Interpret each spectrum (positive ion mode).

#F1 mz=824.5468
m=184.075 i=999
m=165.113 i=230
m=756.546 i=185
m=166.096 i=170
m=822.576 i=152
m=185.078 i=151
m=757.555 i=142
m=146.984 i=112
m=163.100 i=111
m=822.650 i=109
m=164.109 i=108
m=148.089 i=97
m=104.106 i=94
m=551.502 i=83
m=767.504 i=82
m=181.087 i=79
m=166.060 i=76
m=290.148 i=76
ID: Low-mass fragments fit 104.106 C5H14NO+. Elutes at 9.3 min.

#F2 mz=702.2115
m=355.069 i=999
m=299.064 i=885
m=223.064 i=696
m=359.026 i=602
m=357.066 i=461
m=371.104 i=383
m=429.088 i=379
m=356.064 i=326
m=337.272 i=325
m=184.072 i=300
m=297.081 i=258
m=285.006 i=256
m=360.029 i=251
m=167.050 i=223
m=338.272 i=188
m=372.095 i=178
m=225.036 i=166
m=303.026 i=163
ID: Likely siloxane background ion. (p = 0.95). Elutes at 10.1 min.

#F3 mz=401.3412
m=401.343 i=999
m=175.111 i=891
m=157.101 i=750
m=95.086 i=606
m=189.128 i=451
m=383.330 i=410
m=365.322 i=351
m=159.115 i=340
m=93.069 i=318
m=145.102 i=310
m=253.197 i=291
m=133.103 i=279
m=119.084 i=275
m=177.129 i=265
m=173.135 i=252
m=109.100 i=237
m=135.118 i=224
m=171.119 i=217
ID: Mass differences fit H2O to 383.330. Peaks explained: 383.330 C27H43O+, 175.111 C12H15O+, 157.101 C12H13+, 93.069 C7H9+. C27H45O2+; most likely C27H44O2 as [M+H]+. No structure assigned. Elutes at 9.5 min.

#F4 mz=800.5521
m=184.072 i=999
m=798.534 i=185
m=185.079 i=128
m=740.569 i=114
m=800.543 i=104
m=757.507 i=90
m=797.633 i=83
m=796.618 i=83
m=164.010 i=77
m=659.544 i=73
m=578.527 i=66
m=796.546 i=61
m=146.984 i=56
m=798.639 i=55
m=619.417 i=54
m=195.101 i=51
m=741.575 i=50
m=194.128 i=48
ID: Best ion formula, uncertain: C45H80NNaO7P+. Another ion of the same compound would help confirm this. (p = 0.76). Elutes at 10.5 min.

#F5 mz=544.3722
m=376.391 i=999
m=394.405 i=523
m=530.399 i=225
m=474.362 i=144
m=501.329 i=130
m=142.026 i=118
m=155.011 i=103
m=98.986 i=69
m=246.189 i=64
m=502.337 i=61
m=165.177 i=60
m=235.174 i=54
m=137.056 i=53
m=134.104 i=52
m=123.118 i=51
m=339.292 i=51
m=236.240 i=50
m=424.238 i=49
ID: Fragments: 394.405 C26H52NO+, 376.391 C24H51NNa+. Best ion formula, uncertain: C27H56NNaO6P+. (p = 0.57). Elutes at 9.3 min.

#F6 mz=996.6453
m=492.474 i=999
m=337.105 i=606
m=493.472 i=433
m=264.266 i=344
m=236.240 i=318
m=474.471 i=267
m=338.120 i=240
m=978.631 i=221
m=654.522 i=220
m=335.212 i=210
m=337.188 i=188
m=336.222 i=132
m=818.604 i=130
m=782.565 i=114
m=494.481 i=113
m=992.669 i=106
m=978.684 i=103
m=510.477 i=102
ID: Best ion formula, uncertain: C50H94NO18+. A better scan would help confirm this. Elutes at 9.3 min.

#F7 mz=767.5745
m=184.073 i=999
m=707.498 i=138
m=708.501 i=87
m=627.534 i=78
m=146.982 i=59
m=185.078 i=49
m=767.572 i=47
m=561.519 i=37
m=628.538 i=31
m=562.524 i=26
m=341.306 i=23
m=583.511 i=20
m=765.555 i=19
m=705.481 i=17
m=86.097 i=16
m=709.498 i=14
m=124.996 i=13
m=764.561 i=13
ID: Ion formula C44H81NO7P+; adduct and structure open. The selected precursor is its M+1 isotope peak. (p = 0.90). Elutes at 9.6 min.

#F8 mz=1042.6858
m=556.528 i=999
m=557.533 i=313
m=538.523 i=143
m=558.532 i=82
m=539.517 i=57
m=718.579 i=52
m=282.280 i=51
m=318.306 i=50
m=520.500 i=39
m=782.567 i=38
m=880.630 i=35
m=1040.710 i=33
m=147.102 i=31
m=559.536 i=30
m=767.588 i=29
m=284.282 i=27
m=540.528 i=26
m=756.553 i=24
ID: Best ion formula, uncertain: C52H100NO19+. Some main peaks are unassigned, so the spectrum may be mixed. Elutes at 9.7 min.

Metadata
Organism: Homo sapiens
Instrument: maXis
Clinical group: cystic fibrosis
Material: sputum
Method: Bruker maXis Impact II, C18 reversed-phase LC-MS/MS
Extract: ethyl acetate and methanol
Dataset: Longitudinal CF Sputum Samples
Accession: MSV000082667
